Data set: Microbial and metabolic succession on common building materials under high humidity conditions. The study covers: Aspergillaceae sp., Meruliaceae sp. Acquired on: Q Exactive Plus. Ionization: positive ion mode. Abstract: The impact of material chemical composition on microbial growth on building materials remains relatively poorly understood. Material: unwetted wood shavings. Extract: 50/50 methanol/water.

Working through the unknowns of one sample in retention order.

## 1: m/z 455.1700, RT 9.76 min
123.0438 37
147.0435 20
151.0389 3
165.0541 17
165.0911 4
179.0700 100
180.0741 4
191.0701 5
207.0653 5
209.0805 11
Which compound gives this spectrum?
Candidate ion formulas, none certain: C25H27O8+ 0.84. If C25H27O8+: fragments: 209.0805 C11H13O4+, 207.0653 C11H11O4+, 191.0701 C11H11O3+, 179.0700 C10H11O3+, 165.0911 C10H13O2+, 165.0541 C9H9O3+, 147.0435 C9H7O2+, 123.0438 C7H7O2+. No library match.

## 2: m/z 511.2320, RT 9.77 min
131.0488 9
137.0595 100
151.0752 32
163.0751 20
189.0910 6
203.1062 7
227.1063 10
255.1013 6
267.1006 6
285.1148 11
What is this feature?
Ion formula probably C29H35O8+. Estimated probability 0.69.
Fragment ions: 131.0488 C9H7O+; 137.0595 C8H9O2+; 151.0752 C9H11O2+; 163.0751 C10H11O2+; 189.0910 C12H13O2+; 203.1062 C13H15O2+; 227.1063 C15H15O2+; 255.1013 C16H15O3+; 267.1006 C17H15O3+

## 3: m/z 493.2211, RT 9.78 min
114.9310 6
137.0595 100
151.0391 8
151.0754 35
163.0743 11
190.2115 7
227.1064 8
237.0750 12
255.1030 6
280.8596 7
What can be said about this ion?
Ion formula probably C29H33O7+. Another ion of the same compound would help confirm this. Estimated probability 0.68.
Fragment ions: 137.0595 C8H9O2+; 151.0391 C8H7O3+; 151.0754 C9H11O2+; 163.0743 C10H11O2+; 227.1064 C15H15O2+; 237.0750 C12H13O5+

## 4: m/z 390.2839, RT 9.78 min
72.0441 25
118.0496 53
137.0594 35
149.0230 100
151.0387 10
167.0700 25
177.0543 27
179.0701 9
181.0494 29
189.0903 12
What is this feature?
Ion formula probably C20H40NO6+. This spectrum alone may not be enough to confirm it. Estimated probability 0.53.
Fragment ions: 137.0594 C8H9O2+; 149.0230 C8H5O3+; 151.0387 C8H7O3+; 167.0700 C9H11O3+; 177.0543 C10H9O3+; 179.0701 C10H11O3+; 181.0494 C9H9O4+; 189.0903 C12H13O2+

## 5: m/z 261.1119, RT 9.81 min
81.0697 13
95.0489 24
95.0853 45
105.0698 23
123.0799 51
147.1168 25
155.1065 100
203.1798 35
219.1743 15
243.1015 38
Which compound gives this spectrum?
The ion is C15H17O4+. Estimated probability 0.99.
Fragment ions: 81.0697 C6H9+ loss of C9H8O4; 95.0489 C6H7O+ loss of C9H10O3; 95.0853 C7H11+ loss of C8H6O4; 105.0698 C8H9+ loss of C7H8O4; 123.0799 C8H11O+ loss of C7H6O3; 147.1168 C11H15+ loss of C4H2O4; 243.1015 C15H15O3+ loss of H2O

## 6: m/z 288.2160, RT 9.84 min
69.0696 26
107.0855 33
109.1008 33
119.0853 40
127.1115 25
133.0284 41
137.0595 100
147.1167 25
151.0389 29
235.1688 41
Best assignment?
Ion formula probably C15H30NO4+. Estimated probability 0.84.
Fragment ions: 69.0696 C5H9+; 107.0855 C8H11+ loss of C7H19NO4; 109.1008 C8H13+ loss of C7H17NO4; 119.0853 C9H11+ loss of C6H19NO4; 127.1115 C8H15O+ loss of C7H15NO3; 137.0595 C8H9O2+ loss of C7H21NO2; 147.1167 C11H15+ loss of C4H15NO4; 235.1688 C15H23O2+ loss of 2 H2O + NH3

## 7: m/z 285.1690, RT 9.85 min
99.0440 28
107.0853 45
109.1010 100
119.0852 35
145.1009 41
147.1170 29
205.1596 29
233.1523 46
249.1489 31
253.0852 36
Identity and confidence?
C15H25O5+; most likely C15H24O5 as [M+H]+. No structure assigned. Estimated probability 0.85.
Ranked candidates for C15H24O5 [M+H]+: Dihydroartemisinin, CC1CCC2C(C)C(O)OC3OC4(C)CCC1C32OO4: 27%; CC1CCC2C(C)C(=O)OC3OC(C)(OO)CCC1C32: 12%; Merulin B, (rel)-, CC1(C)CCC(=O)C2(C)OOC3CC12CCC3(O)CO: 4%; not listed: 57%
Fragment ions: 99.0440 C5H7O2+ loss of C10H18O3; 107.0853 C8H11+ loss of C7H14O5; 109.1010 C8H13+ loss of C7H12O5; 119.0852 C9H11+ loss of C6H14O5; 145.1009 C11H13+ loss of C4H12O5; 147.1170 C11H15+ loss of C4H10O5; 249.1489 C15H21O3+ loss of 2 H2O

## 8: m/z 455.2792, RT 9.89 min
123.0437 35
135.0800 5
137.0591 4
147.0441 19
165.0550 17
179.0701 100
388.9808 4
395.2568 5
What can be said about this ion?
Ion formula probably C28H39O5+. Estimated probability 0.60.
Fragment ions: 123.0437 C7H7O2+; 135.0800 C9H11O+; 137.0591 C8H9O2+; 147.0441 C9H7O2+; 165.0550 C9H9O3+; 179.0701 C10H11O3+; 395.2568 C26H35O3+ loss of C2H4O2
